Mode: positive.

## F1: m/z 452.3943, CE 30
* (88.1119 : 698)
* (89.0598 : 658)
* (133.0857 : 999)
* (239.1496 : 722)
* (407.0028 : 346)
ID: Best ion formula, uncertain: C24H54NO6+. Confidence 0.71. The spectrum may be mixed. Retention time: 18.2 min.

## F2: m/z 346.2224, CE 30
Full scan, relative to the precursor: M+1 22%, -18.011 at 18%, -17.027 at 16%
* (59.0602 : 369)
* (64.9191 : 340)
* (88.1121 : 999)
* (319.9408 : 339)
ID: Best ion formula, uncertain: C17H32NO6+. This scan alone may not settle the call. Some main peaks are unassigned, so the spectrum may be mixed. Retention time: 18.2 min.

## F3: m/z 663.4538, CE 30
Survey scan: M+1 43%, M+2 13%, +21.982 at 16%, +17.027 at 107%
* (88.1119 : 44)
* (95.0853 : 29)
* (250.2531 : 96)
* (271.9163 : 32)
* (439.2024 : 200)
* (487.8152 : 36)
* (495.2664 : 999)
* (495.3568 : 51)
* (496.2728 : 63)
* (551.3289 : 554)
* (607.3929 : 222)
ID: Likely Tris(2,4-di-tert-butylphenyl)phosphate, CC(C)(C)c1ccc(OP(=O)(Oc2ccc(C(C)(C)C)cc2C(C)(C)C)Oc2ccc(C(C)(C)C)cc2C(C)(C)C)c(C(C)(C)C)c1 (C42H63O4P, [M+H]+). Class: Organic phosphoric acids and derivatives. Confidence 0.79. Retention time: 18.2 min.
Peak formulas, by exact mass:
551.3289 C34H48O4P+ loss of C8H16
495.2664 C30H40O4P+ loss of C12H24
439.2024 C26H32O4P+
Possible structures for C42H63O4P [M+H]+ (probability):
79% Tris(2,4-di-tert-butylphenyl)phosphate, CC(C)(C)c1ccc(OP(=O)(Oc2ccc(C(C)(C)C)cc2C(C)(C)C)Oc2ccc(C(C)(C)C)cc2C(C)(C)C)c(C(C)(C)C)c1
4% tris(3,5-ditert-butylphenyl) phosphate, CC(C)(C)c1cc(OP(=O)(Oc2cc(C(C)(C)C)cc(C(C)(C)C)c2)Oc2cc(C(C)(C)C)cc(C(C)(C)C)c2)cc(C(C)(C)C)c1
17% something else

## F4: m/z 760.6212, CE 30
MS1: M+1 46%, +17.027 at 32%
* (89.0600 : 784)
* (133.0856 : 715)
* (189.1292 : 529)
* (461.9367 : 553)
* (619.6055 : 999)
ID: Composition C43H87NO7P+; not identified further. Retention time: 18.2 min.

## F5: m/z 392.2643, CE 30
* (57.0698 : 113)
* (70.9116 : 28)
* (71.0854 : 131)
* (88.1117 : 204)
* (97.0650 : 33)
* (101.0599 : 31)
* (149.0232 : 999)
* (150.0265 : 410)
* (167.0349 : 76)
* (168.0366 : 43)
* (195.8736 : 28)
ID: Best ion formula, uncertain: C19H38NO7+. This ion alone may not settle the call. Confidence 0.71. The spectrum may be mixed. Retention time: 18.2 min.
Peak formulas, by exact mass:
149.0232 C8H5O3+
88.1117 C5H14N+
71.0854 C5H11+
57.0698 C4H9+

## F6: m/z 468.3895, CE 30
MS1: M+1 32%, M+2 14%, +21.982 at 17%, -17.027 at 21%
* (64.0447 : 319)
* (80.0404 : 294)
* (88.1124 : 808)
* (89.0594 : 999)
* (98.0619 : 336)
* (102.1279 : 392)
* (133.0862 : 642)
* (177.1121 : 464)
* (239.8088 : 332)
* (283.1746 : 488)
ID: Best ion formula, uncertain: C24H54NO7+. Confidence 0.50. Retention time: 18.2 min.
Peak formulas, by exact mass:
283.1746 C12H27O7+ loss of C12H27N

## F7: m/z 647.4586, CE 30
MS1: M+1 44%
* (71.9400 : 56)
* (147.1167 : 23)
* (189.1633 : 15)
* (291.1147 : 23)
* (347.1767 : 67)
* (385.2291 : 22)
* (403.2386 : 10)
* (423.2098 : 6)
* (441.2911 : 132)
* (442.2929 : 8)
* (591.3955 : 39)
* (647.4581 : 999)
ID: Tentatively Irgafos 168, CC(C)(C)c1ccc(OP(Oc2ccc(C(C)(C)C)cc2C(C)(C)C)Oc2ccc(C(C)(C)C)cc2C(C)(C)C)c(C(C)(C)C)c1 (C42H63O3P, [M+H]+). Confidence 0.60. Retention time: 18.2 min.
Peak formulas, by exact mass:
647.4581 C42H64O3P+ (precursor)
591.3955 C38H56O3P+ loss of C4H8
403.2386 C24H36O3P+
347.1767 C20H28O3P+
291.1147 C16H20O3P+
189.1633 C14H21+
147.1167 C11H15+
Possible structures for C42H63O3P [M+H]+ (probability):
60% Irgafos 168, CC(C)(C)c1ccc(OP(Oc2ccc(C(C)(C)C)cc2C(C)(C)C)Oc2ccc(C(C)(C)C)cc2C(C)(C)C)c(C(C)(C)C)c1
4% tris(3,5-ditert-butylphenyl) phosphite, CC(C)(C)c1cc(OP(Oc2cc(C(C)(C)C)cc(C(C)(C)C)c2)Oc2cc(C(C)(C)C)cc(C(C)(C)C)c2)cc(C(C)(C)C)c1
36% something else

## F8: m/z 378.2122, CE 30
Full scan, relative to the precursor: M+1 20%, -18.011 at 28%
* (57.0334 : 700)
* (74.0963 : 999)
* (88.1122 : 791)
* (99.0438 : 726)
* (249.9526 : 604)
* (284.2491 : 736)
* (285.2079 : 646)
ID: Composition C17H32NO8+; not identified further. This scan alone may not settle the call. Confidence 0.94. Retention time: 18.2 min.
Peak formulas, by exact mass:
99.0438 C5H7O2+
57.0334 C3H5O+

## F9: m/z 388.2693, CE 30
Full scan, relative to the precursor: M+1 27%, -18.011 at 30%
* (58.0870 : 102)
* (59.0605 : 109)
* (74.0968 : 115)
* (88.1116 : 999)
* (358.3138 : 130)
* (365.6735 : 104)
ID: Best ion formula, uncertain: C20H38NO6+. Confidence 0.58. Retention time: 18.2 min.
Peak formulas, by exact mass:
88.1116 C5H14N+
74.0968 C4H12N+

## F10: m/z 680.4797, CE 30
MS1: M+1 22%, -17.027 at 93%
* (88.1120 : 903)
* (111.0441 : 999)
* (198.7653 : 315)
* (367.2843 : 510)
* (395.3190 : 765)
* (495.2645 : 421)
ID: Composition C42H67NO4P+; not identified further. This ion alone may not settle the call. Retention time: 18.2 min.

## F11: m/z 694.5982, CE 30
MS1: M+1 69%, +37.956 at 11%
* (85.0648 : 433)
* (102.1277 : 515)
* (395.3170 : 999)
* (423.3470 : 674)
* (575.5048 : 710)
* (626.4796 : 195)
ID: Best ion formula, uncertain: C42H80NO6+. Class: Glycerolipids. Confidence 0.89. Retention time: 18.2 min.
Peak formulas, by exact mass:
575.5048 C40H65NO+•
423.3470 C26H47O4+
85.0648 C5H9O+

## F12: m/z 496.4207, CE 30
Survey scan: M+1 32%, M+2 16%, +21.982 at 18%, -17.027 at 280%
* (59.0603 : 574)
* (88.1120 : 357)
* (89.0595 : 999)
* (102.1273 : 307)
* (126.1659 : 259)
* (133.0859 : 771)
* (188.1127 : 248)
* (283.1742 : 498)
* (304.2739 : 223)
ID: Best ion formula, uncertain: C26H58NO7+. Confidence 0.68. Retention time: 18.2 min.
Peak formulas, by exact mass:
283.1742 C12H27O7+

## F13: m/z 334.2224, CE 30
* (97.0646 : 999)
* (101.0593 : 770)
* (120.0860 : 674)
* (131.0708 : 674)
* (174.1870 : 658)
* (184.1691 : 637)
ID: Best ion formula, uncertain: C16H32NO6+. Confidence 0.74. The spectrum may be mixed. Retention time: 18.2 min.
Peak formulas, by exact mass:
184.1691 C11H22NO+ loss of C5H10O5
131.0708 C6H11O3+
101.0593 C5H9O2+
97.0646 C6H9O+

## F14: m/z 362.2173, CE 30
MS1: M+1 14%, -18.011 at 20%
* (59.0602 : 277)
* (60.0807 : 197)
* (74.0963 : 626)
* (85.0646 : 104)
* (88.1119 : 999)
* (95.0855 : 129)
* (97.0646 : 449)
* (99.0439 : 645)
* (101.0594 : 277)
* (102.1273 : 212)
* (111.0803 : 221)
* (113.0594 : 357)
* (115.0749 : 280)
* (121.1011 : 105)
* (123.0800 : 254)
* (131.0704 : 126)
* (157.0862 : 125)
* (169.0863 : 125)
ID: Best ion formula, uncertain: C17H32NO7+. Confidence 0.59. Retention time: 18.2 min.
Peak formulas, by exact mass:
169.0863 C9H13O3+ loss of C8H19NO4
157.0862 C8H13O3+
131.0704 C6H11O3+
123.0800 C8H11O+
121.1011 C9H13+
115.0749 C6H11O2+
113.0594 C6H9O2+
111.0803 C7H11O+
101.0594 C5H9O2+
99.0439 C5H7O2+
97.0646 C6H9O+
95.0855 C7H11+
85.0646 C5H9O+

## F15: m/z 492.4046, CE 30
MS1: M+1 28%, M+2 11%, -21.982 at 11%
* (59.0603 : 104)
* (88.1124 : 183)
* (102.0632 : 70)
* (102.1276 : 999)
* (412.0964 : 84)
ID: Best ion formula, uncertain: C30H54NO4+. This scan alone may not settle the call. Confidence 0.77. Retention time: 18.2 min.
Peak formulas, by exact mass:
102.1276 C6H16N+
88.1124 C5H14N+

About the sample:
Source: Caenorhabditis elegans
Acquired on: Thermo Orbitrap ID-X Tribrid
Sample metadata: method: positive mode lipidomics, C18; time: day 1 adult; medium: NGM plates with OP50, 51 mM NaCl; material: whole worms (day 1 adults); genotype: osm-8(dr170) mutant; sample source: C.Elegans tissue
Title: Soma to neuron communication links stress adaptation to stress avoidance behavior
